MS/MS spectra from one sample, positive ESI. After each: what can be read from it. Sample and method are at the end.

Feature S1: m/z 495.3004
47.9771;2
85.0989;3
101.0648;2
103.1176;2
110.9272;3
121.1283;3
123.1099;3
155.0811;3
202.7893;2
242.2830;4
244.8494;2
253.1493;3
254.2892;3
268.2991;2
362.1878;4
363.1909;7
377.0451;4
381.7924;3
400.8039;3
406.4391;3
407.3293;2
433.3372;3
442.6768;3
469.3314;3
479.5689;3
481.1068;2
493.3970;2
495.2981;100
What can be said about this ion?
The ion is C29H45NaO3P+. This ion alone may not settle the call. Retention time: 586 s.

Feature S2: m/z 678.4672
49.9326;5
86.0918;6
98.1106;7
114.1025;6
135.0819;7
139.0242;7 C3H7O6+
182.1046;5
184.0713;100
185.0740;14
233.1617;6
243.1159;5 C19H15+
264.2588;5
268.2323;6
310.2595;5
313.2763;7
323.1825;7 C18H27O5+
341.3054;5 C21H41O3+
367.3640;5
376.3069;5 C20H42NO5+
379.2744;8
397.4030;6 C26H53O2+
445.2974;8
451.3670;6
537.5627;5
538.4203;8 C28H61NO6P+
546.2998;6
661.4304;6
676.4381;6
What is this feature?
Tentatively the lipid PC 27:1;O (C35H68NO9P, [M+H]+). This scan alone may not settle the call. Retention time: 515 s.

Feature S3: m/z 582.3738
104.1037;27
118.0865;12 C5H12NO2+
140.1424;11 C9H18N+
148.8977;14
169.1247;14
173.0144;13
174.0514;12 C3H13NO5P+
180.1678;13
181.0361;11
183.8824;15
184.0707;100
185.0731;42
223.1189;10
239.2325;12
247.1499;11
253.1076;11 C13H17O5+
261.2206;11 C18H29O+
270.2845;11
286.3004;18
301.2054;11
350.2662;14
371.2420;13 C20H35O6+
397.3646;36 C25H49O3+
398.3637;36 C24H48NO3+
410.3596;15 C25H48NO3+
452.3057;13
483.8480;11
563.4337;11
Which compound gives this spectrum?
Ion formula probably C28H57NO9P+. This scan alone may not settle the call. Retention time: 542 s.

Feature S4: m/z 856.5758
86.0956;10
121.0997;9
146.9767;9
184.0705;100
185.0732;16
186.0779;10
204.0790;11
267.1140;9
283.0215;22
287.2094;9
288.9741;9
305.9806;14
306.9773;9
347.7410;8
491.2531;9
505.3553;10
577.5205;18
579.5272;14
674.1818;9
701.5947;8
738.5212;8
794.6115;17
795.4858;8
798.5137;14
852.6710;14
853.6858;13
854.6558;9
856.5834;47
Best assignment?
Ion formula probably C46H83NO11P+. This scan alone may not settle the call. Retention time: 544 s.

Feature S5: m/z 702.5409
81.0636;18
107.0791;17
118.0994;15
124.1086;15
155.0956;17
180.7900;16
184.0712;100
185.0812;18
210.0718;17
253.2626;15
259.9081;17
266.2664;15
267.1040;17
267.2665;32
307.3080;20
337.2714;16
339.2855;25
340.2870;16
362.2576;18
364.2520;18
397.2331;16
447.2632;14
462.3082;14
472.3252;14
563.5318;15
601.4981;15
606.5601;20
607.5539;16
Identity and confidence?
Ion formula probably C39H77NO7P+. Retention time: 546 s.

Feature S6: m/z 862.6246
120.9597;10
125.0495;9
140.0648;13
158.9626;9
190.0171;8 C2H8NO9+
206.1061;8
213.1083;8
252.2704;8
264.2676;79 C18H34N+
265.2683;28
268.0083;8 C10H6NO8+
282.3219;8
284.0125;8
305.9786;10
334.0877;10
490.4805;14
502.5017;30
503.5019;10
516.2008;9
520.5094;100 C34H66NO2+
521.5148;44
522.5209;15
548.2122;9
659.6078;8
808.5883;9 C46H82NO10+ (3 H2O lost)
844.6227;19
845.6219;11
860.7648;8
What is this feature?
Likely the lipid Hex2Cer 34:1;O2 (C46H87NO13, [M+H]+). Retention time: 626 s.

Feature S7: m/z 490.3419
147.1164;3
205.7866;4
218.2082;3
229.0883;3
249.0658;12 C15H9N2O2+
258.7750;3
270.3043;3
298.0501;3
305.1297;46 C19H17N2O2+
306.1302;8
306.1837;3
307.1376;4
321.8265;3
337.8662;4
361.1924;100 C23H25N2O2+
361.3089;3
362.1961;22
363.2014;3
377.3612;3
386.0062;3
417.2545;33 C27H33N2O2+ (C4H11N lost)
418.2538;9
419.2447;3
451.3257;3
473.3156;12 C31H41N2O2+ (NH3 lost)
473.8087;3
474.3236;3
488.3339;6
What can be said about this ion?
Ion formula probably C31H44N3O2+. This scan alone may not settle the call. Retention time: 586 s.

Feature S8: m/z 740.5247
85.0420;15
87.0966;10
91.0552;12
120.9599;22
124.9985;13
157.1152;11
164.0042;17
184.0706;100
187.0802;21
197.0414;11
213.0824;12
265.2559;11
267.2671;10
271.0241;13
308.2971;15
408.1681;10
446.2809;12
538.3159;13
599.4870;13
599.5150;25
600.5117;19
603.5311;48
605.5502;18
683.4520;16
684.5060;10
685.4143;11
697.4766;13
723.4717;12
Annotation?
Ion formula probably C41H75NO8P+. Retention time: 502 s.

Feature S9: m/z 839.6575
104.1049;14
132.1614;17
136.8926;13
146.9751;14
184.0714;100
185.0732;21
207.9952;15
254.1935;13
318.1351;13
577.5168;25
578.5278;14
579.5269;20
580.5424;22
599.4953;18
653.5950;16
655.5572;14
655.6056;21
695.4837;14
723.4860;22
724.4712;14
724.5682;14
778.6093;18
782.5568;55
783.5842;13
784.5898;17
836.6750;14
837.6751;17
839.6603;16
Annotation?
Ion formula probably C48H92N2O7P+. This scan alone may not settle the call. Retention time: 533 s.

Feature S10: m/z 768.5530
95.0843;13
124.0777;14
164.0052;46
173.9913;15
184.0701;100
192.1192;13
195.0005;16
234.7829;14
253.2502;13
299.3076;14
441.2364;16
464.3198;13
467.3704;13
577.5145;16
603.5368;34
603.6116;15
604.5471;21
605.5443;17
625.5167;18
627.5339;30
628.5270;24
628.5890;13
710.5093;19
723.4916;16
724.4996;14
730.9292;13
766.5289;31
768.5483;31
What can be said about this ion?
Ion formula probably C43H79NO8P+. Retention time: 626 s.

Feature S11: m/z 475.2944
47.0451;10
147.1149;12 C11H15+
153.0646;10
158.1805;9
173.9803;9
184.0735;10
227.2021;11
244.0869;10
251.0442;96 C12H12O4P+
252.0432;9
253.0494;13
274.7470;11
280.2707;14
280.9000;8
307.0706;10
307.1076;100 C16H20O4P+
307.1466;12 C17H24O3P+
308.1124;10
309.1122;10
329.1347;9
332.1675;7
355.2125;10
363.1673;67
364.1693;9
365.1839;7 C20H30O4P+
374.1696;9
419.2365;8 C24H36O4P+ (C4H8 lost)
436.1702;10
What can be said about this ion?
Ion formula probably C28H44O4P+. This scan alone may not settle the call. Retention time: 497 s.
Candidates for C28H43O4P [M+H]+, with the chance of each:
CC(C)(C)CC(C)(C)c1ccc(OP(=O)(O)Oc2ccc(C(C)(C)CC(C)(C)C)cc2)cc1, p=0.19
bis(4-tert-butylphenyl) 2-ethylhexyl phosphate, CCCCC(CC)COP(=O)(Oc1ccc(C(C)(C)C)cc1)Oc1ccc(C(C)(C)C)cc1, p=0.14
bis(2,4-ditert-butylphenyl) hydrogen phosphate, CC(C)(C)c1ccc(OP(=O)(O)Oc2ccc(C(C)(C)C)cc2C(C)(C)C)c(C(C)(C)C)c1, p=0.03
something else, p=0.64

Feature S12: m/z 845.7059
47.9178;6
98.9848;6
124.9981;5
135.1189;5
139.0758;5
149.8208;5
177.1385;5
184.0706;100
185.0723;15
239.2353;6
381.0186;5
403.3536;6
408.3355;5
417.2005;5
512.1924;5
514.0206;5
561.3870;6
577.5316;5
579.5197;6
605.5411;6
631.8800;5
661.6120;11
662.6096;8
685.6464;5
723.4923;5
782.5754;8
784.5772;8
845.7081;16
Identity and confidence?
Ion formula probably C48H98N2O7P+. Retention time: 516 s.

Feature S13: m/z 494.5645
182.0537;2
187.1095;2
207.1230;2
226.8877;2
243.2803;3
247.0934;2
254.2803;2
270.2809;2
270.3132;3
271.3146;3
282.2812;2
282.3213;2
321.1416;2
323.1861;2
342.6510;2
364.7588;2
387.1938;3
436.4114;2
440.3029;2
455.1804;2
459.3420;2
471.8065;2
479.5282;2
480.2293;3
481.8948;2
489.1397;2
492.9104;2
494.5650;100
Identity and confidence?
Ion formula probably C34H72N+. This scan alone may not settle the call. Retention time: 596 s.

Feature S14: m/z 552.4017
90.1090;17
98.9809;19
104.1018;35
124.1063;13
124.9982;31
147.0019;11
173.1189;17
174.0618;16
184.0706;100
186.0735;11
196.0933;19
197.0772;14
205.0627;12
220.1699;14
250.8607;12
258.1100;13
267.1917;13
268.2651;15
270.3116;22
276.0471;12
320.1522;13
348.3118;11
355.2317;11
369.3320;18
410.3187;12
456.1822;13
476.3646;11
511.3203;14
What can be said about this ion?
C28H59NO7P+; most likely C28H58NO7P as [M+H]+. No structure assigned. Retention time: 490 s.

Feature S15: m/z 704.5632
85.0988;10
95.0813;11
104.1049;10
123.1141;10
138.1352;13
140.0672;9
184.0708;100
209.1107;11
291.9785;11
297.3185;10
309.2944;10
319.2319;10
321.0780;9
337.2709;11 C21H37O3+
338.2646;9
339.2890;15 C21H39O3+
361.2824;9
391.2103;9
435.2708;9
438.2870;12
479.3157;10 C24H48O7P+
563.5385;13 C37H71O3+
564.5057;9 C32H71NO4P+
564.5671;11 C37H74NO2+
604.5382;9 C35H75NO4P+
605.5482;18 C39H73O4+ (H6NO3P lost)
685.5748;10
691.5893;11
What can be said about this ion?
Ion formula probably C39H79NO7P+. This scan alone may not settle the call. Retention time: 529 s.

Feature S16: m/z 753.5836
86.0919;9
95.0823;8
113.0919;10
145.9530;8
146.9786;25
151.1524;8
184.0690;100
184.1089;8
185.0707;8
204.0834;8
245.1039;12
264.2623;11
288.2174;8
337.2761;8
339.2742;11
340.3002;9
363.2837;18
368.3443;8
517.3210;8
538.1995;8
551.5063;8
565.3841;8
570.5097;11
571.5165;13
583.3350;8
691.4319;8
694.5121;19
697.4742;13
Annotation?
Ion formula probably C43H82N2O6P+. This scan alone may not settle the call. Retention time: 533 s.

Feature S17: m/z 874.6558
86.0888;14
124.9985;19 C2H6O4P+
146.9806;18
184.0720;100
191.1095;15
203.0923;17 C9H15O5+
204.0822;16
210.0492;14
222.0812;17
247.2410;19 C18H31+
267.9565;16
282.0083;17
334.2080;14
339.2859;25 C21H39O3+
404.2218;16
475.2817;16
652.2111;14
657.5680;16 C39H77O7+
689.6364;37
690.6765;23 C45H88NO3+
713.6802;25
718.4399;14
808.5834;14 C46H83NO8P+ (C2H10O2 lost)
812.5170;14
814.5241;14
833.6813;16
858.5509;14
871.7595;17
Which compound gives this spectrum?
Tentatively the lipid PS 42:1 (C48H92NO10P, [M+H]+). Retention time: 502 s.

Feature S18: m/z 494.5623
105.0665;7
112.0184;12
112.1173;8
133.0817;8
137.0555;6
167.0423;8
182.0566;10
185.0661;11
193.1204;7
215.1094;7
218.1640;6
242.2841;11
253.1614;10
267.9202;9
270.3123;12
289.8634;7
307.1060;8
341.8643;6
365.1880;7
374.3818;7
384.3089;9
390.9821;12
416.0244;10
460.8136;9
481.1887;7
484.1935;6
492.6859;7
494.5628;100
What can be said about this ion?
Ion formula probably C34H72N+. This scan alone may not settle the call. Retention time: 538 s.

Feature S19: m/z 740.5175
81.0743;10
86.0956;10 C5H12N+
107.0811;10
109.0971;10
120.9596;11
141.1254;11
146.9795;12
155.0040;12
164.0038;28
181.1350;9
184.0712;100
186.0740;11
263.2357;15 C18H31O+
265.2483;13
283.9472;10
339.2888;10 C21H39O3+
385.2294;33
386.2373;14
414.2664;12
496.3239;10
551.4998;13 C35H67O4+
559.4816;9
577.5117;21
601.5050;12
603.5336;46 C39H71O4+
697.4713;10
738.6448;10
740.5091;31
Annotation?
Ion formula probably C41H75NO8P+. Retention time: 553 s.

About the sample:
Species named by the depositors: Homo sapiens
Instrument: maXis
Preparation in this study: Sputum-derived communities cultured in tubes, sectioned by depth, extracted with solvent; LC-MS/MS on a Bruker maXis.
Material: sputum culture section
Treatment: untreated
Data set: 3D WinCF Tubes
